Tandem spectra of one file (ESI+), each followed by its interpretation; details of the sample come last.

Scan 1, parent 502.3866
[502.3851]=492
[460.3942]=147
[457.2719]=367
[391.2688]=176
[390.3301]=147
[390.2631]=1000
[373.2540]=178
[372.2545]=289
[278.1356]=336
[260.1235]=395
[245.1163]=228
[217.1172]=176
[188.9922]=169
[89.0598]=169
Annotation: Ion formula probably C31H52NO4+. A better scan would help confirm this. Observed at 632 s.

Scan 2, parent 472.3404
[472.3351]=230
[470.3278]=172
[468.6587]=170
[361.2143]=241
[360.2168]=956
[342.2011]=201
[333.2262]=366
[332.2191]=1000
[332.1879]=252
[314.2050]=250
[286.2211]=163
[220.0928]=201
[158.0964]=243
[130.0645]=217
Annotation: Fragments with one fitting formula: 158.0964 C11H12N+, 130.0645 C9H8N+. Often a marker: 130.0645 (indole methylene); isomers are possible. Observed at 634 s.

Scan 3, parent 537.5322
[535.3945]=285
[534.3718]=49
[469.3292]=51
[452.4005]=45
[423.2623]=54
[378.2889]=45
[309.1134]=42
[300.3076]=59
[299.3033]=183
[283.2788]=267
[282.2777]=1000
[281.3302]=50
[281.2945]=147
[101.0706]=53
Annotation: Ion formula probably C34H69N2O2+. Estimated probability 0.58. Observed at 644 s.
Ranked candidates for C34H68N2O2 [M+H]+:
  N-[2-(hexadecanoylamino)ethyl]hexadecanamide, CCCCCCCCCCCCCCCC(=O)NCCNC(=O)CCCCCCCCCCCCCCC 0.38
  not listed 0.62
Fragment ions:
  299.3033 = C18H39N2O+
  282.2777 = C18H36NO+
  281.2945 = C18H37N2+
  101.0706 = C4H9N2O+

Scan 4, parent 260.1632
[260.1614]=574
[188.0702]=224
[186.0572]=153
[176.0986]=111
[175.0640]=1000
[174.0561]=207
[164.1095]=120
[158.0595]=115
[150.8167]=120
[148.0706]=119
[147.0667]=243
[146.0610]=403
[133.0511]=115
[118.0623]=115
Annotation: The ion is C16H22NO2+. A better scan would help confirm this. Observed at 644 s.

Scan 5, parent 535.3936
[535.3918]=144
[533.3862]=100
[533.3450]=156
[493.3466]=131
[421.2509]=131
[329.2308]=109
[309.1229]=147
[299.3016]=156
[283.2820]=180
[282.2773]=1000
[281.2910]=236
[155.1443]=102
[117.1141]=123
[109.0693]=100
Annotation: Losses from the precursor: C3H6 to 493.3466. Fragments with one fitting formula: 117.1141 C4H13N4+. Observed at 649 s.

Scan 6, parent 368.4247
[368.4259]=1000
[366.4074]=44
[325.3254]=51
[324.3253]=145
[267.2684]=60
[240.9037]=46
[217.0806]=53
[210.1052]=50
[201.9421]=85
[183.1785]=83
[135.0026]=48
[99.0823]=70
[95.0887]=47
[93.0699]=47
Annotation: Ion formula probably C25H54N+. Observed at 655 s.

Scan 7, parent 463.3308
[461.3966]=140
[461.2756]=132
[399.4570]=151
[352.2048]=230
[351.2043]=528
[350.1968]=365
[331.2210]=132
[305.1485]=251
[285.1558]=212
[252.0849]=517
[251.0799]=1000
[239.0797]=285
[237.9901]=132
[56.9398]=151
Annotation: Ion formula probably C30H43N2O2+. Observed at 678 s.

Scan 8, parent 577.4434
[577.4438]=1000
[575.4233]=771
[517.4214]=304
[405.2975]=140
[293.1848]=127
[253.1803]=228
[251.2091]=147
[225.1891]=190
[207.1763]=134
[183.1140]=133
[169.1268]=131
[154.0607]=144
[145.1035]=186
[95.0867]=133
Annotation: Losses from the precursor: C2H4O2 to 517.4214. Observed at 688 s.

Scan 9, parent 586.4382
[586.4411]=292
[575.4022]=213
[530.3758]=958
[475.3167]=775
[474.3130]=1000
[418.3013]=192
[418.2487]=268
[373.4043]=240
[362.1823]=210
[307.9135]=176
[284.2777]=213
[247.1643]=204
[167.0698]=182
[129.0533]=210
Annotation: Ion formula probably C38H56N3O2+. A better scan would help confirm this. Estimated probability 0.71. Observed at 706 s.
Fragment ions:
  586.4411 = C38H56N3O2+ precursor
  530.3758 = C34H48N3O2+ loss of C4H8
  474.3130 = C30H40N3O2+ loss of C8H16
  418.2487 = C26H32N3O2+ loss of C12H24
  362.1823 = C22H24N3O2+

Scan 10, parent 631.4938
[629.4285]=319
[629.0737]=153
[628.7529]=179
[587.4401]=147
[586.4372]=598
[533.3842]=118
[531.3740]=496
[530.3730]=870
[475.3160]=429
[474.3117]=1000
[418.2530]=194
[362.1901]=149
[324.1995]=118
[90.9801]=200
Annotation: Losses from the precursor: C2H7N to 586.4372. Observed at 715 s.

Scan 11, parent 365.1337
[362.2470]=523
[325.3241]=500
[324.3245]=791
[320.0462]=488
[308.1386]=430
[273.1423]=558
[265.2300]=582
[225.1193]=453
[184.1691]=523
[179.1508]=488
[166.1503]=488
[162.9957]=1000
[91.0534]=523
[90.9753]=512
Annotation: Ion formula probably C20H22NaO5+. A better scan would help confirm this. Much of the strong signal is not assigned to this ion. Observed at 719 s.

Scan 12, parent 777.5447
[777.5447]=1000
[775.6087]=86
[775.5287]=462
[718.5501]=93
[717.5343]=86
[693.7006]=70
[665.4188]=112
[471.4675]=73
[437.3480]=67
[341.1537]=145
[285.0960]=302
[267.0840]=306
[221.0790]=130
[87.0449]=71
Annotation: Fragments with one fitting formula: 87.0449 C4H7O2+. Observed at 725 s.

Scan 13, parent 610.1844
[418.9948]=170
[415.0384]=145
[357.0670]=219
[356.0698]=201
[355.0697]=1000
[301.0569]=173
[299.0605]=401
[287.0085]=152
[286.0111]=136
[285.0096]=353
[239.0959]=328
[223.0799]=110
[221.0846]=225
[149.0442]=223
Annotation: Reads as siloxane background ion. A better scan would help confirm this. Estimated probability 0.93. Observed at 758 s.

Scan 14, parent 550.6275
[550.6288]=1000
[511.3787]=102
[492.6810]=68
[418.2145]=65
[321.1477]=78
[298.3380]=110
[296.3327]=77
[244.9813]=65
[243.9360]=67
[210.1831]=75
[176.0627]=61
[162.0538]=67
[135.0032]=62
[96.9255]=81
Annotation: Ion formula probably C38H80N+. Observed at 758 s.

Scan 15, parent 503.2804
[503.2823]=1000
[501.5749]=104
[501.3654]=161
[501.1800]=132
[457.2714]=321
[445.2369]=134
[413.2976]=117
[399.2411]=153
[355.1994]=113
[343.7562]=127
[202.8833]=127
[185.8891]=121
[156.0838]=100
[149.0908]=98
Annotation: Losses from the precursor: CH2O2 to 457.2714. Fragments with one fitting formula: 149.0908 C5H13N2O3+. Observed at 774 s.

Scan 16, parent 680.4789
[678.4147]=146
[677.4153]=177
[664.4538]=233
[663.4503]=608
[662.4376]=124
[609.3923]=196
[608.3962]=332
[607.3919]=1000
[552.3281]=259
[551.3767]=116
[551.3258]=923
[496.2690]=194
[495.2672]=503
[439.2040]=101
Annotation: [M+NH4]+ of C42H63O4P; a weak lead is Tris(2,4-di-tert-butylphenyl)phosphate, CC(C)(C)c1ccc(OP(=O)(Oc2ccc(C(C)(C)C)cc2C(C)(C)C)Oc2ccc(C(C)(C)C)cc2C(C)(C)C)c(C(C)(C)C)c1 or something close to it. Class: Organic phosphoric acids and derivatives. Estimated probability 0.58. Observed at 778 s.
Ranked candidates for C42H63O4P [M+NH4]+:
  Tris(2,4-di-tert-butylphenyl)phosphate, CC(C)(C)c1ccc(OP(=O)(Oc2ccc(C(C)(C)C)cc2C(C)(C)C)Oc2ccc(C(C)(C)C)cc2C(C)(C)C)c(C(C)(C)C)c1 0.43
  not listed 0.57
Fragment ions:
  663.4503 = C42H64O4P+ loss of NH3
  607.3919 = C38H56O4P+ loss of C4H11N
  551.3258 = C34H48O4P+ loss of C8H19N
  495.2672 = C30H40O4P+ loss of C12H27N
  439.2040 = C26H32O4P+

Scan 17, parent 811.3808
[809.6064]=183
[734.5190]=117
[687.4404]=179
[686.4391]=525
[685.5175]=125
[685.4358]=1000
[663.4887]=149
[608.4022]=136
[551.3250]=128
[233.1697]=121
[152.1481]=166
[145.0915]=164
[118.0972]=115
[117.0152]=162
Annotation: Fragments with one fitting formula: 118.0972 C4H12N3O+. Observed at 786 s.

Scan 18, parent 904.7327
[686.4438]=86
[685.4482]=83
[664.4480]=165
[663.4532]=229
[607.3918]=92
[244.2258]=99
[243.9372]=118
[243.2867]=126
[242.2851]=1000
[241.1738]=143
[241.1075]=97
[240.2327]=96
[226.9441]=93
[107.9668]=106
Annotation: Ion formula probably C58H98NO6+. A better scan would help confirm this. Estimated probability 0.76. Observed at 790 s.
Fragment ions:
  244.2258 = C14H30NO2+
  242.2851 = C16H36N+
  241.1075 = C12H17O5+
  240.2327 = C15H30NO+

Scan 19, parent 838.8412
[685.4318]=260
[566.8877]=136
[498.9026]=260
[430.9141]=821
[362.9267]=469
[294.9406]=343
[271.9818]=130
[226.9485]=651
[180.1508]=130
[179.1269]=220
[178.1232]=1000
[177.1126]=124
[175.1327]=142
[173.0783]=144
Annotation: Likely salt cluster ion: C12H12O24Na13+. A better scan would help confirm this. Estimated probability 0.70. Observed at 793 s.

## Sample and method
Source: Staphylococcus aureus
MS platform: maXis
Preparation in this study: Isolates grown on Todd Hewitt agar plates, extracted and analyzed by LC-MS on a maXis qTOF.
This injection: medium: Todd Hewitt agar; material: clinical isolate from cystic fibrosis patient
Title: CF Strains Todd Hewitt Agar
MassIVE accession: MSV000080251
